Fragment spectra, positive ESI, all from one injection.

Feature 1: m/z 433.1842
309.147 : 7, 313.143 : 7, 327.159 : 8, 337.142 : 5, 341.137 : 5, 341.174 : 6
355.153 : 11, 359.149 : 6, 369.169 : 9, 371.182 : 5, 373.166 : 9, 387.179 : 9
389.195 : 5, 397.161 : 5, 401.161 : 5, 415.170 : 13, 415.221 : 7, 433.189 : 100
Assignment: Mass differences fit 2 H2O to 397.161. No confident formula. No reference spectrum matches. Eluted at 6.2 min.

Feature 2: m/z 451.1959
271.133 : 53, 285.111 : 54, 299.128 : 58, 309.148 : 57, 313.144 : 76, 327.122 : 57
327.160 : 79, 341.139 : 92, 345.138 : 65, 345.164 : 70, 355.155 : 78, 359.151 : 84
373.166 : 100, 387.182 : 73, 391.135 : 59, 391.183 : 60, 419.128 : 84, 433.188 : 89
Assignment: Composition C23H31O9+; not identified further. This scan alone may not settle the call. Eluted at 6.2 min.

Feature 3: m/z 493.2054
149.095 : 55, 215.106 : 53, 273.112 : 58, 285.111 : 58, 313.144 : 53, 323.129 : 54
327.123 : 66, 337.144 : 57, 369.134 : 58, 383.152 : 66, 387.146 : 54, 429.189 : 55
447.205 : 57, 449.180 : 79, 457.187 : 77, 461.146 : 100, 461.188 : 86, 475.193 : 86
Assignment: Composition C25H33O10+; not identified further. This scan alone may not settle the call. Eluted at 6.3 min.
Assigned peaks: 149.095 C10H13O+ | 215.106 C14H15O2+ | 273.112 C16H17O4+ | 285.111 C17H17O4+ | 429.189 C24H29O7+ (loss of CH2O2 + H2O) | 449.180 C23H29O9+ (loss of C2H4O) | 475.193 C25H31O9+ (loss of H2O)

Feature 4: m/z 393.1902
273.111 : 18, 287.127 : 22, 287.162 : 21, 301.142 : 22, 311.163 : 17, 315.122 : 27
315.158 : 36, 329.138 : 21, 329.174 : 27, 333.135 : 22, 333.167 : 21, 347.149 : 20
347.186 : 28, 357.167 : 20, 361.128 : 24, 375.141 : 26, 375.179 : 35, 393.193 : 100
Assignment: Ion C21H29O7+, likely [M+H]+ of C21H28O7; structure open. Eluted at 6.3 min.
Assigned peaks: 273.111 C16H17O4+ | 287.127 C17H19O4+ | 301.142 C18H21O4+ (loss of C3H8O3) | 311.163 C20H23O3+ (loss of CH6O4) | 315.122 C18H19O5+ (loss of C3H10O2) | 315.158 C19H23O4+ (loss of C2H6O3) | 329.138 C19H21O5+ (loss of C2H8O2) | 329.174 C20H25O4+ (loss of CH2O2 + H2O) | 347.149 C19H23O6+ (loss of C2H6O) | 357.167 C21H25O5+ (loss of 2 H2O) | 375.179 C21H27O6+ (loss of H2O) | 393.193 C21H29O7+ precursor

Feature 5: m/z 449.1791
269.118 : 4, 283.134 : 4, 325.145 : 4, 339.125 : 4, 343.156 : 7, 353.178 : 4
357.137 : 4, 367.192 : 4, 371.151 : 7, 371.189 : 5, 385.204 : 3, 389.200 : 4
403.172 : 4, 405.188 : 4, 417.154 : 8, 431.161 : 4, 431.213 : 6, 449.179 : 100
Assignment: Ion formula probably C23H29O9+. This scan alone may not settle the call. Eluted at 6.6 min.

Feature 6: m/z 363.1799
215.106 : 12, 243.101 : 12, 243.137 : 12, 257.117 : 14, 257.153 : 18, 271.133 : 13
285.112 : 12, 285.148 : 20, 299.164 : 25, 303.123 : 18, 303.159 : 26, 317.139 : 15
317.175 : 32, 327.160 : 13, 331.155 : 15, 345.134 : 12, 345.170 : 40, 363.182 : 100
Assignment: Mass differences fit C2H4O2 to 303.159, CH2O2 + H2O to 299.164. No confident formula. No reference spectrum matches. Eluted at 6.6 min.

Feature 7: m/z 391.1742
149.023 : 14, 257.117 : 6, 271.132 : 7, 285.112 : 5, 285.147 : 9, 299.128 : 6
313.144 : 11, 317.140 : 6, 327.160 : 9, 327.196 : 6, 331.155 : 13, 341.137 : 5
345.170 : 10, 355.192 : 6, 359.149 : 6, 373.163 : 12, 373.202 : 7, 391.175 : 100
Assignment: Ion C21H27O7+, likely [M+H]+ of C21H26O7; structure open. Eluted at 6.6 min.

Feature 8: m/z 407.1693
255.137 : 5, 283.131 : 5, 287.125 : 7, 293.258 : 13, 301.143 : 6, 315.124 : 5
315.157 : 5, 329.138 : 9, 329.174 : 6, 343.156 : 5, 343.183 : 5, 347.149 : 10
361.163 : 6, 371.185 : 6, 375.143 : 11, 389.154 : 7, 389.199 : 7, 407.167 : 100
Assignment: Composition C21H27O8+; not identified further. Eluted at 6.7 min.
Structure candidates for C21H26O8 [M+H]+, most likely first: Ailantinol A, COC(=O)C(C)C1CC(=O)OC2CC3C(C)=CC(=O)C(O)C3(C)C3C(=O)OCC213 (0.15) | something else (0.85)
Assigned peaks: 255.137 C17H19O2+ | 283.131 C18H19O3+ | 301.143 C18H21O4+ | 315.157 C19H23O4+ (loss of C2H4O4) | 329.174 C20H25O4+ (loss of CH2O4) | 361.163 C20H25O6+ (loss of CH2O2) | 375.143 C20H23O7+ (loss of CH4O) | 407.167 C21H27O8+ precursor

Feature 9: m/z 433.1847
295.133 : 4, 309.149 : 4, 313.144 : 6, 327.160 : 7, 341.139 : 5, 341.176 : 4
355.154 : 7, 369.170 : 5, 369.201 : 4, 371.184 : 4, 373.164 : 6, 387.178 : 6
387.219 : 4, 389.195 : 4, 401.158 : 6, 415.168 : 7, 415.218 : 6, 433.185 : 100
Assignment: Ion formula probably C23H29O8+. This scan alone may not settle the call. Eluted at 6.8 min.

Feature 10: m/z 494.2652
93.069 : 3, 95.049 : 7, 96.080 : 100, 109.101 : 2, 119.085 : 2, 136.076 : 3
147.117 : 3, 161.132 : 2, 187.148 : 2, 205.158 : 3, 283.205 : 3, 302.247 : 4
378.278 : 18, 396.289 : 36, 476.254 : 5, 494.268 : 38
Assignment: Fragments with one fitting formula: 96.080 C6H10N+, 95.049 C6H7O+. No confident formula. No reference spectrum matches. Eluted at 6.8 min.

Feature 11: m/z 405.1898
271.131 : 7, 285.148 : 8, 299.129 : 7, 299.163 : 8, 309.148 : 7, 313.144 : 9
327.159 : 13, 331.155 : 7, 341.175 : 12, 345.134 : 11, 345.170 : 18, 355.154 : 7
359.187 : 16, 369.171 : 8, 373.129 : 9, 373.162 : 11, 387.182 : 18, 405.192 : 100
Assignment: Mass differences fit CH4O to 373.162. No confident formula. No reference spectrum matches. Eluted at 6.9 min.

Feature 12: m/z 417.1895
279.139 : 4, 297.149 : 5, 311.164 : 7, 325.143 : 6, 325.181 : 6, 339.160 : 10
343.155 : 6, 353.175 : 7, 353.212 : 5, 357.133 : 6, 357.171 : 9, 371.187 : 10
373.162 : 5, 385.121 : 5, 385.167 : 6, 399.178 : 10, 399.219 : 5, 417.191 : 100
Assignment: Ion formula probably C23H29O7+. This scan alone may not settle the call. Eluted at 6.9 min.

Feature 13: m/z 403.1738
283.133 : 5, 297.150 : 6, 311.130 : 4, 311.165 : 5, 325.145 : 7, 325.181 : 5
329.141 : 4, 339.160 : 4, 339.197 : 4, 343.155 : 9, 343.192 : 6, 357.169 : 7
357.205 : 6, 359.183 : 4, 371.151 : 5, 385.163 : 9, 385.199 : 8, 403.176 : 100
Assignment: Mass differences fit H2O to 385.163, CO2 to 359.183, CH2O2 to 357.169. No confident formula. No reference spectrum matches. Eluted at 7.0 min.

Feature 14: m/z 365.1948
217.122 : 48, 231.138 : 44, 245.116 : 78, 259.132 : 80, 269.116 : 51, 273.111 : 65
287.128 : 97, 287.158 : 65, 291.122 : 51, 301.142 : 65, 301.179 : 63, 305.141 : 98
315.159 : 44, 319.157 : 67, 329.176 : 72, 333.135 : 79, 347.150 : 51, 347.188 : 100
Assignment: Composition C20H29O6+; not identified further. This scan alone may not settle the call. Eluted at 7.1 min.

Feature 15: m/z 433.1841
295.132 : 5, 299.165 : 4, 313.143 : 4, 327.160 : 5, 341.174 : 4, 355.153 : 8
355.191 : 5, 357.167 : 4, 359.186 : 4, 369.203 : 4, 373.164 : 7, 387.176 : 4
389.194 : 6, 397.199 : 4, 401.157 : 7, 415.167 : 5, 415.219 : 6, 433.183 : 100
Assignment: Ion C23H29O8+, likely [M+H]+ of C23H28O8; structure open. Eluted at 7.3 min.
Assigned peaks: 295.132 C19H19O3+ | 313.143 C19H21O4+ | 341.174 C21H25O4+ (loss of C2H4O4) | 355.153 C21H23O5+ (loss of C2H6O3) | 357.167 C21H25O5+ (loss of C2H4O3) | 373.164 C21H25O6+ (loss of C2H4O2) | 389.194 C22H29O6+ (loss of CO2) | 401.157 C22H25O7+ (loss of CH4O) | 433.183 C23H29O8+ precursor

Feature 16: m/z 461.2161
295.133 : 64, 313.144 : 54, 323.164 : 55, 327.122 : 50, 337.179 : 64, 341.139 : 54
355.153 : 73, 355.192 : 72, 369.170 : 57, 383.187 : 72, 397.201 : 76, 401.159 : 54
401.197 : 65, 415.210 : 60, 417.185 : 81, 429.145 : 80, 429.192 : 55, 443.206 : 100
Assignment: Composition C25H33O8+; not identified further. Eluted at 7.3 min.

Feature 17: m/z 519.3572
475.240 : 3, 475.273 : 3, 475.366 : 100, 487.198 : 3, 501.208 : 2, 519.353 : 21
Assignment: Ion formula probably C33H47N2O3+. This scan alone may not settle the call. Eluted at 7.5 min.
Assigned peaks: 475.366 C32H47N2O+ (loss of CO2) | 519.353 C33H47N2O3+ precursor

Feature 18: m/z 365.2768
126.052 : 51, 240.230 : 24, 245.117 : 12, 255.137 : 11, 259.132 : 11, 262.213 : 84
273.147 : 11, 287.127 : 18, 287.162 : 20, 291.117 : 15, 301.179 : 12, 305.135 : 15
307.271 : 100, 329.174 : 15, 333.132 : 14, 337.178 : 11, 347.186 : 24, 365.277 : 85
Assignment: Tentatively Lauramidopropyl betaine, CCCCCCCCCCCC(=O)NCCC[N+](C)(C)CC(=O)[O-] or a related isomer (C19H38N2O3, [M+Na]+). Eluted at 7.5 min.

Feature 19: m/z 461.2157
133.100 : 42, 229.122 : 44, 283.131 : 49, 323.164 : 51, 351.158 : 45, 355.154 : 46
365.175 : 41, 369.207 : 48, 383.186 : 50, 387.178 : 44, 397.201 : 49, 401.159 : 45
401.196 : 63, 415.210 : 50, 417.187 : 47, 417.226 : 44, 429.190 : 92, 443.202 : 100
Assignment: Ion formula probably C25H33O8+. Eluted at 7.7 min.
Assigned peaks: 133.100 C10H13+ | 283.131 C18H19O3+ | 323.164 C21H23O3+ | 351.158 C22H23O4+ | 355.154 C21H23O5+ | 387.178 C22H27O6+ (loss of C3H6O2) | 401.159 C22H25O7+ (loss of C3H8O) | 415.210 C24H31O6+ (loss of CH2O2) | 417.226 C24H33O6+ (loss of CO2) | 429.190 C24H29O7+ (loss of CH4O)

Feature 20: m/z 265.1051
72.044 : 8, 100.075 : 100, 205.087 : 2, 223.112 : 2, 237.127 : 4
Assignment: Fragments with one fitting formula: 100.075 C5H10NO+, 72.044 C3H6NO+. No confident formula. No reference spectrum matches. Eluted at 7.8 min.

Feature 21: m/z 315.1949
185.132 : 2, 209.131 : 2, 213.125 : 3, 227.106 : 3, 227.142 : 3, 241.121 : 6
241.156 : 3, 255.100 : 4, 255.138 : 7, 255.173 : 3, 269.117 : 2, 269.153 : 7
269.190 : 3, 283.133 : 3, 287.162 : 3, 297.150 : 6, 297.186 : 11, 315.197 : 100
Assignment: Mass differences fit C2H4 to 287.162, CH2O2 to 269.190, C2H6O to 269.153, C2H4O2 to 255.173. No confident formula. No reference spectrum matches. Eluted at 7.8 min.

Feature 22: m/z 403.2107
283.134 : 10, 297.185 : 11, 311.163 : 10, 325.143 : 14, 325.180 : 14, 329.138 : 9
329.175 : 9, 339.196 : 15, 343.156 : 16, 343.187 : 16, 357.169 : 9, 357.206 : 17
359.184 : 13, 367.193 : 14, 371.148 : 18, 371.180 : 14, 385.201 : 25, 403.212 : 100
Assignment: Ion C23H31O6+, likely [M+H]+ of C23H30O6; structure open. Eluted at 7.8 min.

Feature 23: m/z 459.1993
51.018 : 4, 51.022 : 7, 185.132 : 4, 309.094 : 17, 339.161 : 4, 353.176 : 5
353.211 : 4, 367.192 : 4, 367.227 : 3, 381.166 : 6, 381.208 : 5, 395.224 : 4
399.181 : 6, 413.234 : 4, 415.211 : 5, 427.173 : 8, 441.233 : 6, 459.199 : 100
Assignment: No confident formula. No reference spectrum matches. Eluted at 7.9 min.

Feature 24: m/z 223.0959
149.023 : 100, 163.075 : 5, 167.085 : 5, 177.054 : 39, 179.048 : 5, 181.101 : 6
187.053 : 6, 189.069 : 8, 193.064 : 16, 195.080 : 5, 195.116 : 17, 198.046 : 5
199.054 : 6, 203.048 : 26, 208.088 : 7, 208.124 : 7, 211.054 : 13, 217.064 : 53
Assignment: Tentatively Diethyl phthalate, CCOC(=O)c1ccccc1C(=O)OCC (C12H14O4, [M+H]+). Eluted at 7.9 min.
Structure candidates for C12H14O4 [M+H]+, most likely first: Diethyl phthalate, CCOC(=O)c1ccccc1C(=O)OCC (0.63) | something else (0.37)
Assigned peaks: 149.023 C8H5O3+ (loss of C4H10O) | 163.075 C10H11O2+ (loss of C2H4O2) | 177.054 C10H9O3+ (loss of C2H6O)

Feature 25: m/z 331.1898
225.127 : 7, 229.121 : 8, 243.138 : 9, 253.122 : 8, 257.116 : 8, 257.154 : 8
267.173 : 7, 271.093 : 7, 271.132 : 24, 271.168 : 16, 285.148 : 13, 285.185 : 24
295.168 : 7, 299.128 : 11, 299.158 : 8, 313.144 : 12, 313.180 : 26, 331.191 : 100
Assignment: Ion formula probably C20H27O4+. Eluted at 8.0 min.
Assigned peaks: 225.127 C16H17O+ | 229.121 C15H17O2+ | 243.138 C16H19O2+ (loss of C4H8O2) | 253.122 C17H17O2+ (loss of C3H10O2) | 257.116 C16H17O3+ (loss of C4H10O) | 267.173 C19H23O+ (loss of CH2O2 + H2O) | 271.132 C17H19O3+ (loss of C3H8O) | 271.168 C18H23O2+ (loss of C2H4O2) | 285.148 C18H21O3+ (loss of C2H6O) | 285.185 C19H25O2+ (loss of CH2O2) | 295.168 C20H23O2+ (loss of 2 H2O) | 331.191 C20H27O4+ precursor

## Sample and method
Source given for the study: environmental samples
MS platform: Q Exactive
Run details: setting: California Current Ecosystem, deep water (>500 m); material: deep seawater dissolved organic matter
Data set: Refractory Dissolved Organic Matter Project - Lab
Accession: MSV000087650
